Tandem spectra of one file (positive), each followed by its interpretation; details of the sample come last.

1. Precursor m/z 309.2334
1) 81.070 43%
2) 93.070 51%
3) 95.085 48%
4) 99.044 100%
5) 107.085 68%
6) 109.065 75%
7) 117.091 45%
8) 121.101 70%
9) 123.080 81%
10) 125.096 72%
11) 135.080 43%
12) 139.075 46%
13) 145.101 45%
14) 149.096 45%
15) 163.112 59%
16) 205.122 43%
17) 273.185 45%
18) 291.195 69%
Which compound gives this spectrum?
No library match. Formula: undetermined. By mass alone: 145.101 C11H13+, 109.065 C7H9O+, 107.085 C8H11+, 99.044 C5H7O2+, 95.085 C7H11+, 93.070 C7H9+, 81.070 C6H9+. Retention 3.3 min.

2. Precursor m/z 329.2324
1) 79.054 16% (C6H7+)
2) 81.070 27% (C6H9+)
3) 93.070 20% (C7H9+)
4) 95.049 28% (C6H7O+)
5) 95.086 42% (C7H11+)
6) 105.070 21% (C8H9+)
7) 107.049 37% (C7H7O+)
8) 107.085 22% (C8H11+)
9) 119.085 16% (C9H11+)
10) 121.101 18%
11) 123.080 21%
12) 125.096 19%
13) 133.101 15%
14) 135.080 100%
15) 137.059 14% (C8H9O2+)
16) 149.096 21% (C10H13O+)
17) 167.107 14% (C10H15O2+)
18) 255.101 22%
Identity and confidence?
Tentative composition C18H33O5+. Retention 3.7 min.

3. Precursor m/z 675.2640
1) 111.044 2%
2) 125.060 4%
3) 137.060 11% (C8H9O2+)
4) 151.039 100% (C8H7O3+)
5) 163.075 4%
6) 169.049 10% (C8H9O4+)
7) 295.081 3%
8) 313.091 4% (C14H17O8+)
What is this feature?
Tentatively COc1cc(CC(CO)C(CO)Cc2ccc(OC3OC(COC(=O)c4ccc(O)c(OC)c4)C(O)C(O)C3O)c(OC)c2)ccc1O or a related isomer (C34H42O14, [M+H]+). Class: Lignan glycosides. Retention 3.5 min.
Structure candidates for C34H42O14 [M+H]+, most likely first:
  COc1cc(CC(CO)C(CO)Cc2ccc(OC3OC(COC(=O)c4ccc(O)c(OC)c4)C(O)C(O)C3O)c(OC)c2)ccc1O (0.41)
  none of these (0.59)

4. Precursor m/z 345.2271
1) 79.054 26% (C6H7+)
2) 81.070 14% (C6H9+)
3) 83.086 100% (C6H11+)
4) 91.054 9% (C7H7+)
5) 93.070 27% (C7H9+)
6) 97.101 56% (C7H13+)
7) 101.060 9% (C5H9O2+)
8) 107.086 27% (C8H11+)
9) 111.044 12% (C6H7O2+)
10) 111.080 37% (C7H11O+)
11) 125.096 45%
12) 129.055 7% (C6H9O3+)
13) 129.091 16% (C7H13O2+)
14) 143.107 7% (C8H15O2+)
15) 191.070 11%
16) 217.143 45% (C11H21O4+)
17) 313.107 17%
18) 345.227 16% (C18H33O6+ (precursor))
What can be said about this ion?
Tentative composition C18H33O6+. Retention 3.7 min.

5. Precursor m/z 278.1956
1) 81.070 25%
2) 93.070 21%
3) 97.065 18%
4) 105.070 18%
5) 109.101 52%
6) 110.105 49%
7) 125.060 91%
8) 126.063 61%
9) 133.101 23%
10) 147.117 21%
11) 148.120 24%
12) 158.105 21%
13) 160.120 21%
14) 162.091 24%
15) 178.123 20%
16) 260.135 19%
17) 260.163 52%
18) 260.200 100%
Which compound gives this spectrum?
Tentative composition C13H28NO5+. A better scan would help confirm this. Retention 3.4 min.

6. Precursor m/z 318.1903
1) 97.065 16% (C6H9O+)
2) 107.085 18% (C8H11+)
3) 119.085 17% (C9H11+)
4) 123.081 16%
5) 145.101 17% (C11H13+)
6) 151.111 17%
7) 159.117 21% (C12H15+)
8) 177.127 40% (C12H17O+)
9) 187.112 24% (C13H15O+)
10) 195.138 38% (C12H19O2+)
11) 205.123 100% (C13H17O2+)
12) 223.133 62% (C13H19O3+)
13) 227.060 20%
14) 227.127 20% (C12H19O4+)
15) 241.142 38% (C13H21O4+)
16) 245.070 30%
17) 300.195 43%
18) 300.232 76%
What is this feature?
Tentative composition C15H28NO6+. Retention 3.6 min.

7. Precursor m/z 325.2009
1) 93.070 37% (C7H9+)
2) 95.049 33% (C6H7O+)
3) 95.085 32% (C7H11+)
4) 97.065 32% (C6H9O+)
5) 99.044 36% (C5H7O2+)
6) 105.070 27% (C8H9+)
7) 107.049 53% (C7H7O+)
8) 107.085 33% (C8H11+)
9) 109.065 38% (C7H9O+)
10) 121.065 30% (C8H9O+)
11) 123.080 40%
12) 127.112 25% (C8H15O+)
13) 133.101 27%
14) 135.080 32%
15) 137.096 27% (C9H13O+)
16) 289.180 42% (C18H25O3+)
17) 307.187 29%
18) 325.199 100% (C18H29O5+ (precursor))
Identity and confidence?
The ion is C18H29O5+. A better scan would help confirm this. Retention 3.6 min.

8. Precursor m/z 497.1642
1) 89.060 7% (C4H9O2+)
2) 99.044 5% (C5H7O2+)
3) 103.039 6% (C4H7O3+)
4) 109.028 6% (C6H5O2+)
5) 109.065 5% (C7H9O+)
6) 125.059 6% (C7H9O2+)
7) 125.096 5%
8) 133.101 7%
9) 135.080 6%
10) 137.096 9% (C9H13O+)
11) 151.039 100% (C8H7O3+)
12) 161.097 6% (C11H13O+)
13) 167.069 7% (C9H11O3+)
14) 169.049 18% (C8H9O4+)
15) 185.080 5%
16) 191.144 8% (C13H19O+)
17) 257.149 6%
18) 295.082 6% (C14H15O7+)
Which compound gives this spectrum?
Tentatively COc1cc(C(=O)OCC2OC(Oc3cc(OC)c(OC)c(OC)c3)C(O)C(O)C2O)ccc1O or a related isomer (C23H28O12, [M+H]+). Retention 3.3 min.

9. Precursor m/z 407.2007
1) 93.069 4% (C7H9+)
2) 99.044 5% (C5H7O2+)
3) 107.085 4% (C8H11+)
4) 109.065 6% (C7H9O+)
5) 119.085 3%
6) 123.080 5%
7) 135.079 4%
8) 153.091 4% (C9H13O2+)
9) 161.095 4%
10) 165.090 4% (C10H13O2+)
11) 167.068 7%
12) 233.115 8%
13) 251.125 97%
14) 265.141 7%
15) 293.136 16%
16) 309.165 4%
17) 389.192 11% (C16H26N6NaO4+)
18) 407.201 100% (C16H28N6NaO5+ (precursor))
Which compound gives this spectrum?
Tentative composition C16H28N6NaO5+. The call may need more than this one scan. Retention 3.7 min.

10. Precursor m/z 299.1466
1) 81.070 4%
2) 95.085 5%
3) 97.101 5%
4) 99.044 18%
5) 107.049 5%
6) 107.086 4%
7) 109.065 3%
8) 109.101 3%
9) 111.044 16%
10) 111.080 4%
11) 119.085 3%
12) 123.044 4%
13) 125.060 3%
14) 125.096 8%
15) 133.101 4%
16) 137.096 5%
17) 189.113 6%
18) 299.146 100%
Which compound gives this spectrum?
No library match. Candidate ion formulas, none certain: C13H24NaO6+ 0.11. By mass alone: 137.096 C9H13O+, 119.085 C9H11+, 109.101 C8H13+, 109.065 C7H9O+, 107.086 C8H11+, 107.049 C7H7O+, 99.044 C5H7O2+, 97.101 C7H13+, 95.085 C7H11+, 81.070 C6H9+. Retention 3.6 min.

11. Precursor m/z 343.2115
1) 79.054 15% (C6H7+)
2) 81.070 25% (C6H9+)
3) 83.049 15% (C5H7O+)
4) 93.070 20% (C7H9+)
5) 95.049 17% (C6H7O+)
6) 95.085 24% (C7H11+)
7) 97.065 13% (C6H9O+)
8) 99.044 15% (C5H7O2+)
9) 101.060 14% (C5H9O2+)
10) 109.065 30% (C7H9O+)
11) 121.101 14%
12) 123.080 13%
13) 125.060 13% (C7H9O2+)
14) 125.096 22%
15) 131.085 14% (C10H11+)
16) 137.060 34% (C8H9O2+)
17) 166.062 15% (C9H10O3+•)
18) 181.049 100% (C9H9O4+)
Annotation?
Tentative composition C18H31O6+. This ion alone may not settle the call. Retention 3.6 min.

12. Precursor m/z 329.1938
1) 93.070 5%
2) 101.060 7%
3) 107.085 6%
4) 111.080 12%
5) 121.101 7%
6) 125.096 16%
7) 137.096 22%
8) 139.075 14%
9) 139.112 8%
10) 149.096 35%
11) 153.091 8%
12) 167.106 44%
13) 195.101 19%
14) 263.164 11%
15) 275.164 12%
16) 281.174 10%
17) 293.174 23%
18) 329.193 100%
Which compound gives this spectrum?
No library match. Formula: undetermined. By mass alone: 149.096 C10H13O+, 139.112 C9H15O+, 137.096 C9H13O+, 111.080 C7H11O+, 107.085 C8H11+, 101.060 C5H9O2+, 93.070 C7H9+. Retention 3.3 min.

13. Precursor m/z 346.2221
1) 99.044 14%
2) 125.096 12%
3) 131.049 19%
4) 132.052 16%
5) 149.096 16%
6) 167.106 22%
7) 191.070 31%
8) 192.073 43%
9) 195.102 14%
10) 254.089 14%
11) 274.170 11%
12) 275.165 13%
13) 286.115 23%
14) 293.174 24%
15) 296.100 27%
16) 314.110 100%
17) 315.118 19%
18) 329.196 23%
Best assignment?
C17H32NO6+; most likely C17H28O6 as [M+NH4]+. No structure assigned. Much of the strong signal is not assigned to this ion. Retention 3.4 min.

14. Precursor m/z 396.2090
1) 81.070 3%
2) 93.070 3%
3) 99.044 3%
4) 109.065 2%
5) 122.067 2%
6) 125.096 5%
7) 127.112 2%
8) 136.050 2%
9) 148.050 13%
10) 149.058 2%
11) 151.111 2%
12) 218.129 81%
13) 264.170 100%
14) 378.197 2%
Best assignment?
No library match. Candidate ion formulas, none certain: C23H27FN3O2+ 0.29. Retention 3.7 min.

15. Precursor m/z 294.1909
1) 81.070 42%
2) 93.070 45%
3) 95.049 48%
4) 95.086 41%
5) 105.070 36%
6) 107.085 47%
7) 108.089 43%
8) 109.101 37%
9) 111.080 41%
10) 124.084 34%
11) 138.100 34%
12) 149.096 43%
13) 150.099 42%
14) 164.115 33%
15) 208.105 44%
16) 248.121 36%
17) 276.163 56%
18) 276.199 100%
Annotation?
Tentative composition C13H28NO6+. A better scan would help confirm this. Retention 3.6 min.

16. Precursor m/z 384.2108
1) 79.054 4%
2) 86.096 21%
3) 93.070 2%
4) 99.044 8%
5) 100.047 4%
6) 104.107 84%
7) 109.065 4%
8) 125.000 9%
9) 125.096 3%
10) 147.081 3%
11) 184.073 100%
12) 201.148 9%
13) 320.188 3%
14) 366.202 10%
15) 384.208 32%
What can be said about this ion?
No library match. Candidate ion formulas, none certain: C18H30N3O6+ 0.22. By mass alone: 104.107 C5H14NO+, 99.044 C5H7O2+, 86.096 C5H12N+. Often a marker: 104.107 (choline); isomers are possible. Retention 3.5 min.

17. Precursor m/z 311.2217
1) 81.070 38% (C6H9+)
2) 93.070 52% (C7H9+)
3) 99.044 51% (C5H7O2+)
4) 105.070 38% (C8H9+)
5) 107.085 64% (C8H11+)
6) 108.044 45%
7) 109.065 36% (C7H9O+)
8) 111.080 42% (C7H11O+)
9) 119.086 38% (C9H11+)
10) 123.080 51%
11) 125.096 68%
12) 127.112 70% (C8H15O+)
13) 149.096 39% (C10H13O+)
14) 155.107 36% (C9H15O2+)
15) 156.011 86%
16) 156.077 100%
17) 225.112 52% (C12H17O4+)
18) 293.174 48%
Identity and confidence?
The ion is C18H31O4+. Retention 3.4 min.

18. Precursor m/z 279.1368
1) 81.070 12% (C6H9+)
2) 93.070 9% (C7H9+)
3) 95.085 9% (C7H11+)
4) 107.049 14% (C7H7O+)
5) 109.065 12% (C7H9O+)
6) 131.049 22% (C9H7O+)
7) 132.057 15% (C9H8O+•)
8) 135.080 12%
9) 149.096 9% (C10H13O+)
10) 199.075 17% (C13H11O2+)
11) 207.029 20%
12) 211.075 30% (C14H11O2+)
13) 223.075 38% (C15H11O2+)
14) 225.091 27% (C15H13O2+)
15) 237.091 50% (C16H13O2+)
16) 251.107 16% (C17H15O2+)
17) 261.126 18% (C19H17O+)
18) 279.136 100% (C19H19O2+ (precursor))
What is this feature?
C19H19O2+; most likely C19H18O2 as [M+H]+. No structure assigned. Retention 3.3 min.
Structure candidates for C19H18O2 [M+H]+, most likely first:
  Oc1ccc2cc1-c1cc(ccc1O)CCC=CC=CC2 (0.20)
  Oc1ccc2cc1Oc1ccc(cc1)CCC=CC=CC2 (0.08)
  none of these (0.72)

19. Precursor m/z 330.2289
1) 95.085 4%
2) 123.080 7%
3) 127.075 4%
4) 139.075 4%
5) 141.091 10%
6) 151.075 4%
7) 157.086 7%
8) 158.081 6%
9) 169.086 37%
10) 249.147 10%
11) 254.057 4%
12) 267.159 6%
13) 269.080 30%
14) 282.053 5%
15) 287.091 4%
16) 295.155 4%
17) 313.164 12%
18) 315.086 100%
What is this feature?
Tentative composition C17H32NO5+. A better scan would help confirm this. Much of the strong signal is not assigned to this ion. Retention 3.6 min.

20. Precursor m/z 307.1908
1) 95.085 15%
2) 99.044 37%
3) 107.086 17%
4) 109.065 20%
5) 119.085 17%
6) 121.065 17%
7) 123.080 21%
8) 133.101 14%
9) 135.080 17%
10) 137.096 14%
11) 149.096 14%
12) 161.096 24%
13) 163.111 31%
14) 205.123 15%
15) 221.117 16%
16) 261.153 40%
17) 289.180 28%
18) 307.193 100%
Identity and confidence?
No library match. Formula: undetermined. Losses from the precursor: H2O to 289.180. By mass alone: 149.096 C10H13O+, 137.096 C9H13O+, 121.065 C8H9O+, 119.085 C9H11+, 109.065 C7H9O+, 107.086 C8H11+, 99.044 C5H7O2+, 95.085 C7H11+. Retention 3.4 min.

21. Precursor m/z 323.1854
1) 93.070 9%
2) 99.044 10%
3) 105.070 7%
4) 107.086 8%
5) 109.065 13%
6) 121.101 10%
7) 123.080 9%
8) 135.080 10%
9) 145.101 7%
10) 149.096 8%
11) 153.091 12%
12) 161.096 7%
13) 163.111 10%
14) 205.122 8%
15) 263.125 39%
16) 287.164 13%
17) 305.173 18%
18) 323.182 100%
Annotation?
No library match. Formula: undetermined. Losses from the precursor: 2 H2O to 287.164. By mass alone: 149.096 C10H13O+, 145.101 C11H13+, 109.065 C7H9O+, 107.086 C8H11+, 105.070 C8H9+, 99.044 C5H7O2+, 93.070 C7H9+. Retention 3.6 min.

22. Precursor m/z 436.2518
1) 93.070 61% (C7H9+)
2) 95.049 26% (C6H7O+)
3) 97.065 33% (C6H9O+)
4) 97.101 36% (C7H13+)
5) 99.044 31% (C5H7O2+)
6) 107.085 42% (C8H11+)
7) 109.101 29% (C8H13+)
8) 123.080 34%
9) 125.096 58%
10) 139.075 40% (C8H11O2+)
11) 149.023 29% (C8H5O3+)
12) 167.070 72% (C9H11O3+)
13) 173.060 42% (C11H9O2+)
14) 189.111 39% (C9H17O4+)
15) 205.086 48% (C12H13O3+)
16) 227.128 31% (C12H19O4+)
17) 245.138 100% (C12H21O5+)
18) 418.262 27%
Best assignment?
Tentative composition C20H38NO9+. Retention 3.6 min.

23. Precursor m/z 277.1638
1) 81.070 45% (C6H9+)
2) 93.070 73% (C7H9+)
3) 95.085 46% (C7H11+)
4) 105.070 45% (C8H9+)
5) 107.086 76% (C8H11+)
6) 109.065 46% (C7H9O+)
7) 111.080 37% (C7H11O+)
8) 119.086 35% (C9H11+)
9) 121.101 100%
10) 123.081 44%
11) 131.086 46% (C10H11+)
12) 133.101 37%
13) 135.080 40%
14) 149.096 68% (C10H13O+)
15) 157.101 35% (C12H13+)
16) 159.117 38% (C12H15+)
17) 167.106 54% (C10H15O2+)
18) 259.169 44%
What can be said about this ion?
Tentative composition C13H25O6+. This ion alone may not settle the call. Retention 3.6 min.

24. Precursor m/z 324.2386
1) 95.049 10% (C6H7O+)
2) 95.085 11% (C7H11+)
3) 97.065 29% (C6H9O+)
4) 99.044 8% (C5H7O2+)
5) 107.086 8% (C8H11+)
6) 111.080 23% (C7H11O+)
7) 112.084 9%
8) 115.075 100% (C6H11O2+)
9) 117.091 11% (C6H13O2+)
10) 123.081 11%
11) 154.093 8%
12) 257.105 7%
13) 278.211 15%
14) 283.086 29%
15) 288.164 13%
16) 288.197 9%
17) 301.096 51%
18) 306.175 15%
What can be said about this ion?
C15H34NO6+; most likely C15H30O6 as [M+NH4]+. No structure assigned. A better scan would help confirm this. Retention 3.3 min.

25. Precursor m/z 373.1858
1) 81.070 11% (C6H9+)
2) 83.049 33% (C5H7O+)
3) 83.086 24% (C6H11+)
4) 93.070 9% (C7H9+)
5) 97.101 97% (C7H13+)
6) 101.060 87% (C5H9O2+)
7) 107.086 27% (C8H11+)
8) 111.044 99% (C6H7O2+)
9) 125.096 100%
10) 129.054 49% (C6H9O3+)
11) 135.080 9%
12) 147.065 13% (C6H11O4+)
13) 153.091 11% (C9H13O2+)
14) 171.102 14% (C9H15O3+)
15) 185.081 8% (C9H13O4+)
16) 189.112 67% (C9H17O4+)
17) 227.128 31% (C12H19O4+)
18) 373.186 75% (C18H29O8+ (precursor))
What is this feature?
Tentative composition C18H29O8+. This ion alone may not settle the call. Retention 3.7 min.

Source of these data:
Organism listed for the study: Homo sapiens
Acquired on: Q Exactive
Preparation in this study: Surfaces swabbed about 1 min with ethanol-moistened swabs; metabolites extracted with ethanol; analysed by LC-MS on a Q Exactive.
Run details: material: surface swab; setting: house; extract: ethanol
Project: Homechem LCMS data
Accession: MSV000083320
